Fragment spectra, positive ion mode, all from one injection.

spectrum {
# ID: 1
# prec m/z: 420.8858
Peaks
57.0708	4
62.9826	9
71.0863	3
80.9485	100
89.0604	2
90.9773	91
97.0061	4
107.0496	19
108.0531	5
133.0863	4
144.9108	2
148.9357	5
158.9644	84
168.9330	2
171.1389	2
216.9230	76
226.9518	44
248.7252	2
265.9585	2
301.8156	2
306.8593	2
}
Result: Reads as inorganic or metal-containing ion. (p = 0.80). tR 14.6 min. CE 27.5.

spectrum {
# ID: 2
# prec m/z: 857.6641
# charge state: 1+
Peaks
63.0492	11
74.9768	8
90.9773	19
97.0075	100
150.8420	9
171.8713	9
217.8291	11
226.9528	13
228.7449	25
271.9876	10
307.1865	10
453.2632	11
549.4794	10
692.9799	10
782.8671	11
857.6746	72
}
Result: Ion formula probably C51H94KO7+. Another ion of the same compound would help confirm this. Much of the strong signal is not assigned to this ion. tR 14.6 min. CE 27.5.

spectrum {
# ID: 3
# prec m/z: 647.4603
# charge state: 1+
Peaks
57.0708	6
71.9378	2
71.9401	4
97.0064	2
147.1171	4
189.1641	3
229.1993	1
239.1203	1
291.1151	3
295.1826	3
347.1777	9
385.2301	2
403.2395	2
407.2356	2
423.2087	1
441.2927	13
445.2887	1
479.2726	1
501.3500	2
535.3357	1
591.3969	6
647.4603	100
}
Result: [M+H]+ of C42H63O3P; best candidate, uncertain: Irgafos 168, CC(C)(C)c1ccc(OP(Oc2ccc(C(C)(C)C)cc2C(C)(C)C)Oc2ccc(C(C)(C)C)cc2C(C)(C)C)c(C(C)(C)C)c1. (p = 0.61). tR 14.6 min. CE 27.5.
Assigned peaks: m/z 57.0708 C4H9+; m/z 147.1171 C11H15+; m/z 189.1641 C14H21+; m/z 291.1151 C16H20O3P+; m/z 347.1777 C20H28O3P+; m/z 423.2087 C26H32O3P+; m/z 445.2887 C27H42O3P+; m/z 479.2726 C30H40O3P+ loss of C12H24; m/z 501.3500 C31H50O3P+ loss of C11H14; m/z 535.3357 C34H48O3P+ loss of C8H16; m/z 591.3969 C38H56O3P+ loss of C4H8; m/z 647.4603 C42H64O3P+ precursor
Structure candidates for C42H63O3P [M+H]+, most likely first: 61% Irgafos 168, CC(C)(C)c1ccc(OP(Oc2ccc(C(C)(C)C)cc2C(C)(C)C)Oc2ccc(C(C)(C)C)cc2C(C)(C)C)c(C(C)(C)C)c1; 7% tris(3,5-ditert-butylphenyl) phosphite, CC(C)(C)c1cc(OP(Oc2cc(C(C)(C)C)cc(C(C)(C)C)c2)Oc2cc(C(C)(C)C)cc(C(C)(C)C)c2)cc(C(C)(C)C)c1; 32% something else

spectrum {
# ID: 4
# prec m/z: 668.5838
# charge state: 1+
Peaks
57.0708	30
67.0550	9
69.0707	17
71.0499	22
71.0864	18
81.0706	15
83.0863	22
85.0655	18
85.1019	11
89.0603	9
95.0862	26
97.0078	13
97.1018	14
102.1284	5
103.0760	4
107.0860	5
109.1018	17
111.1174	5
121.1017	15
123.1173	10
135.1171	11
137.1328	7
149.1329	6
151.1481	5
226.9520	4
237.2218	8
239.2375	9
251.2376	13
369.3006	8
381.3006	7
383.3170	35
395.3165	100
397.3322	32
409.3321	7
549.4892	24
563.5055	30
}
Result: Ion formula probably C40H78NO6+. tR 14.6 min. CE 27.5.
Assigned peaks: m/z 57.0708 C4H9+; m/z 67.0550 C5H7+; m/z 69.0707 C5H9+; m/z 71.0499 C4H7O+; m/z 71.0864 C5H11+; m/z 81.0706 C6H9+; m/z 83.0863 C6H11+; m/z 85.0655 C5H9O+; m/z 85.1019 C6H13+; m/z 95.0862 C7H11+; m/z 97.1018 C7H13+; m/z 107.0860 C8H11+; m/z 109.1018 C8H13+; m/z 111.1174 C8H15+; m/z 121.1017 C9H13+; m/z 123.1173 C9H15+; m/z 135.1171 C10H15+; m/z 137.1328 C10H17+; m/z 149.1329 C11H17+; m/z 151.1481 C11H19+; m/z 237.2218 C16H29O+; m/z 239.2375 C16H31O+; m/z 251.2376 C17H31O+; m/z 369.3006 C22H41O4+; m/z 381.3006 C23H41O4+; m/z 383.3170 C23H43O4+; m/z 395.3165 C24H43O4+; m/z 397.3322 C24H45O4+; m/z 409.3321 C25H45O4+; m/z 549.4892 C35H65O4+ loss of C5H13NO2; m/z 563.5055 C36H67O4+ loss of C4H11NO2

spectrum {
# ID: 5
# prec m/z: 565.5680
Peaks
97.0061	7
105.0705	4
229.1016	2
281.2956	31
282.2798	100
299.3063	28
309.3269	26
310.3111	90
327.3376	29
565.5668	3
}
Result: Likely N-[2-(hexadecanoylamino)ethyl]octadecanamide, CCCCCCCCCCCCCCCCCC(=O)NCCNC(=O)CCCCCCCCCCCCCCC or a close isomer (C36H72N2O2, [M+H]+). (p = 0.73). tR 14.6 min. CE 27.5.
Assigned peaks: m/z 281.2956 C18H37N2+; m/z 282.2798 C18H36NO+; m/z 299.3063 C18H39N2O+; m/z 309.3269 C20H41N2+; m/z 310.3111 C20H40NO+; m/z 327.3376 C20H43N2O+; m/z 565.5668 C36H73N2O2+ precursor
Structure candidates for C36H72N2O2 [M+H]+, most likely first: 73% N-[2-(hexadecanoylamino)ethyl]octadecanamide, CCCCCCCCCCCCCCCCCC(=O)NCCNC(=O)CCCCCCCCCCCCCCC; 27% something else

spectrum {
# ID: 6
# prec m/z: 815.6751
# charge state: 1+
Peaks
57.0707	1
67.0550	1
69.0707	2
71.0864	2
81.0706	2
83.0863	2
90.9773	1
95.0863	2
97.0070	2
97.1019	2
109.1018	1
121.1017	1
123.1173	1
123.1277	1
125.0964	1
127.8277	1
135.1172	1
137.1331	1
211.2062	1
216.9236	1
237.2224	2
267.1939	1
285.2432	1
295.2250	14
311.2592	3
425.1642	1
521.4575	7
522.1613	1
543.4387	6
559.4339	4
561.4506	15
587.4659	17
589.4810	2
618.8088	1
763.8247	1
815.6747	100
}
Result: Ion formula probably C49H92NaO7+. tR 14.6 min. CE 27.5.
Assigned peaks: m/z 57.0707 C4H9+; m/z 67.0550 C5H7+; m/z 69.0707 C5H9+; m/z 71.0864 C5H11+; m/z 81.0706 C6H9+; m/z 83.0863 C6H11+; m/z 95.0863 C7H11+; m/z 97.1019 C7H13+; m/z 109.1018 C8H13+; m/z 121.1017 C9H13+; m/z 123.1173 C9H15+; m/z 125.0964 C8H13O+; m/z 135.1172 C10H15+; m/z 137.1331 C10H17+; m/z 211.2062 C14H27O+; m/z 237.2224 C16H29O+; m/z 267.1939 C14H28NaO3+; m/z 285.2432 C17H33O3+; m/z 295.2250 C16H32NaO3+; m/z 311.2592 C19H35O3+; m/z 543.4387 C33H60NaO4+; m/z 559.4339 C33H60NaO5+; m/z 561.4506 C33H62NaO5+; m/z 587.4659 C35H64NaO5+; m/z 589.4810 C35H66NaO5+; m/z 815.6747 C49H92NaO7+ precursor

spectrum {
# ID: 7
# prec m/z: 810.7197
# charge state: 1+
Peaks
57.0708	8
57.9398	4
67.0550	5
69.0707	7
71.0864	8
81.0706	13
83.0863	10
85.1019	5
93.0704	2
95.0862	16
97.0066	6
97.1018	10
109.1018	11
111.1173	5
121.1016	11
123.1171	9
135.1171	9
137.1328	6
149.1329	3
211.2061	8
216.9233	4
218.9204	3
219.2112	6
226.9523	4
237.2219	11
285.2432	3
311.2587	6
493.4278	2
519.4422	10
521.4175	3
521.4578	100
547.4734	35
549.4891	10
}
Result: C49H96NO7+; most likely C49H92O7 as [M+NH4]+. No structure assigned. (p = 0.85). tR 14.6 min. CE 27.5.
Assigned peaks: m/z 57.0708 C4H9+; m/z 67.0550 C5H7+; m/z 69.0707 C5H9+; m/z 71.0864 C5H11+; m/z 81.0706 C6H9+; m/z 83.0863 C6H11+; m/z 85.1019 C6H13+; m/z 95.0862 C7H11+; m/z 97.1018 C7H13+; m/z 109.1018 C8H13+; m/z 111.1173 C8H15+; m/z 121.1016 C9H13+; m/z 123.1171 C9H15+; m/z 135.1171 C10H15+; m/z 137.1328 C10H17+; m/z 211.2061 C14H27O+; m/z 219.2112 C16H27+; m/z 237.2219 C16H29O+; m/z 311.2587 C19H35O3+; m/z 521.4578 C33H61O4+; m/z 549.4891 C35H65O4+

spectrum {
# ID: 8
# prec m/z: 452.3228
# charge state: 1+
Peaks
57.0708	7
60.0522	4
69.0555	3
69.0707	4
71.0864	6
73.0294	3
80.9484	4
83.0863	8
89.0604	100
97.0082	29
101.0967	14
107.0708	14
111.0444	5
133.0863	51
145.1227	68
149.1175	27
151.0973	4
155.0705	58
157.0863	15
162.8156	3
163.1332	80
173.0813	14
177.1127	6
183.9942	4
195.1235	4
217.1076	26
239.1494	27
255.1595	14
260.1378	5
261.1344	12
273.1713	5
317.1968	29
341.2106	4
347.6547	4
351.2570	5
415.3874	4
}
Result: Likely Bis[2-(2-butoxyethoxy)ethyl] hexandioate, CCCCOCCOCCOC(=O)CCCCC(=O)OCCOCCOCCCC (C22H42O8, [M+NH4]+). (p = 0.72). tR 14.6 min. CE 27.5.
Assigned peaks: m/z 57.0708 C4H9+; m/z 69.0707 C5H9+; m/z 71.0864 C5H11+; m/z 83.0863 C6H11+; m/z 89.0604 C4H9O2+; m/z 101.0967 C6H13O+; m/z 107.0708 C4H11O3+; m/z 111.0444 C6H7O2+; m/z 133.0863 C6H13O3+; m/z 145.1227 C8H17O2+; m/z 149.1175 C7H17O3+; m/z 155.0705 C8H11O3+; m/z 157.0863 C8H13O3+; m/z 163.1332 C8H19O3+; m/z 173.0813 C8H13O4+; m/z 177.1127 C8H17O4+; m/z 195.1235 C8H19O5+; m/z 217.1076 C10H17O5+; m/z 239.1494 C10H23O6+
Structure candidates for C22H42O8 [M+NH4]+, most likely first: 72% Bis[2-(2-butoxyethoxy)ethyl] hexandioate, CCCCOCCOCCOC(=O)CCCCC(=O)OCCOCCOCCCC; 28% something else

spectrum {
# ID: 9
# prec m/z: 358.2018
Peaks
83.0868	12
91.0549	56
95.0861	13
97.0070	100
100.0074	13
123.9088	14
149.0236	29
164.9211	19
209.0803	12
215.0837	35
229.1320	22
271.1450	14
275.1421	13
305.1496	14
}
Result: Ion formula probably C21H28NO4+. This scan alone may not settle the call. Much of the strong signal is not assigned to this ion. tR 14.6 min. CE 27.5.

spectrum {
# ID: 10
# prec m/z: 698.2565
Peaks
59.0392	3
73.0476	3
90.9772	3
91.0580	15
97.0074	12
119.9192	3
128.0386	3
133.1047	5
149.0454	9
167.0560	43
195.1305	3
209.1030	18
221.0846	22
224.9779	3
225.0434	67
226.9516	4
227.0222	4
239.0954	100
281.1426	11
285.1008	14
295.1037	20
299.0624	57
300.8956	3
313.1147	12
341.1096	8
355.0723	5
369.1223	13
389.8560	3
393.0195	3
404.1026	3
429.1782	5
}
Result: Reads as siloxane background ion. (p = 0.95). tR 14.6 min. CE 27.5.

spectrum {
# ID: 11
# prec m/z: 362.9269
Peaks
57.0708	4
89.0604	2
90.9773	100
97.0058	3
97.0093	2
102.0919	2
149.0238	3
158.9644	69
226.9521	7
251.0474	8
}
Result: Probably not a sample metabolite as such: salt cluster ion, C5H5O10Na6+. (p = 0.94). tR 14.7 min. CE 27.5.

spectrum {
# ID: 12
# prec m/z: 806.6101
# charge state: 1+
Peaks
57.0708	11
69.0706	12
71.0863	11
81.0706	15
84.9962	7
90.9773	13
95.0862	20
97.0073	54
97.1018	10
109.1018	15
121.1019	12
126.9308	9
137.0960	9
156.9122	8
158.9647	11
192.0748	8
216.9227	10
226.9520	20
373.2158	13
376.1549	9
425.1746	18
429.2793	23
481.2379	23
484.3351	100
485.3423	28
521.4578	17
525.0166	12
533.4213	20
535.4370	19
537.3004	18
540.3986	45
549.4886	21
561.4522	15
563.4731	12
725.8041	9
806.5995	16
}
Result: Small ions: 121.1019 C9H13+, 109.1018 C8H13+, 97.1018 C7H13+, 95.0862 C7H11+, 81.0706 C6H9+, 71.0863 C5H11+, 69.0706 C5H9+, 57.0708 C4H9+. Formula: undetermined. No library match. tR 14.7 min. CE 27.5.

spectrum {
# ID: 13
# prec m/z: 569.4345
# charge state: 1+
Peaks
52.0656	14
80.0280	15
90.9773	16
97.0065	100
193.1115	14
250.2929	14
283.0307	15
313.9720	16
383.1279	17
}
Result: Composition C35H62KO3+; not identified further. Another ion of the same compound would help confirm this. Much of the strong signal is not assigned to this ion. tR 14.7 min. CE 27.5.

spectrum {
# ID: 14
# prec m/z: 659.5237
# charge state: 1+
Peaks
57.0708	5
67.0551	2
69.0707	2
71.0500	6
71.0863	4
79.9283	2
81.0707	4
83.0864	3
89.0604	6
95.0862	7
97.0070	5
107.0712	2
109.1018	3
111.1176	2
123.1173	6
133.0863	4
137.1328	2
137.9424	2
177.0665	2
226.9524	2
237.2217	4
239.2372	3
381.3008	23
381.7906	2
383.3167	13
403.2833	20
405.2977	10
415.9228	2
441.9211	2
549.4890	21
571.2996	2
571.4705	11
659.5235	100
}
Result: Ion formula probably C39H72NaO6+. tR 14.7 min. CE 27.5.
Assigned peaks: m/z 57.0708 C4H9+; m/z 67.0551 C5H7+; m/z 69.0707 C5H9+; m/z 71.0500 C4H7O+; m/z 71.0863 C5H11+; m/z 81.0707 C6H9+; m/z 83.0864 C6H11+; m/z 95.0862 C7H11+; m/z 107.0712 C4H11O3+; m/z 109.1018 C8H13+; m/z 111.1176 C8H15+; m/z 123.1173 C9H15+; m/z 137.1328 C10H17+; m/z 237.2217 C16H29O+; m/z 239.2372 C16H31O+; m/z 383.3167 C23H43O4+; m/z 403.2833 C23H40NaO4+; m/z 405.2977 C23H42NaO4+; m/z 571.4705 C35H64NaO4+ loss of C4H8O2; m/z 659.5235 C39H72NaO6+ precursor

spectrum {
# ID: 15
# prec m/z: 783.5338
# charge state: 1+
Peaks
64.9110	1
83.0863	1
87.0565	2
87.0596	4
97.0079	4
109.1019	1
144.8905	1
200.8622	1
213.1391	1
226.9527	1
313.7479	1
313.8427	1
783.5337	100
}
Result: Small ions: 109.1019 C8H13+, 83.0863 C6H11+. Formula: undetermined. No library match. tR 14.7 min. CE 27.5.

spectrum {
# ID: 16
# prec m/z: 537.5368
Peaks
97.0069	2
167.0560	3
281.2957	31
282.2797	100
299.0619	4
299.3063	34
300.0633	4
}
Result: Likely N-[2-(hexadecanoylamino)ethyl]hexadecanamide, CCCCCCCCCCCCCCCC(=O)NCCNC(=O)CCCCCCCCCCCCCCC or a close isomer (C34H68N2O2, [M+H]+). (p = 0.73). tR 14.7 min. CE 27.5.
Assigned peaks: m/z 281.2957 C18H37N2+; m/z 282.2797 C18H36NO+; m/z 299.3063 C18H39N2O+
Structure candidates for C34H68N2O2 [M+H]+, most likely first: 73% N-[2-(hexadecanoylamino)ethyl]hexadecanamide, CCCCCCCCCCCCCCCC(=O)NCCNC(=O)CCCCCCCCCCCCCCC; 4% 2-hexyl-N-[2-(2-hexyldecanoylamino)ethyl]decanamide, CCCCCCCCC(CCCCCC)C(=O)NCCNC(=O)C(CCCCCC)CCCCCCCC; 23% something else

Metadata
Species: Homo sapiens
Mass spectrometer: Thermo Q Exactive Orbitrap
This injection: material: Adipocyte spheroids; method: hexane phase; reversed phase C18; positive mode; strain: TERT-hWA; extract: hexane phase; treatment: adipogenic differentiation cocktail; time: day 12
Study: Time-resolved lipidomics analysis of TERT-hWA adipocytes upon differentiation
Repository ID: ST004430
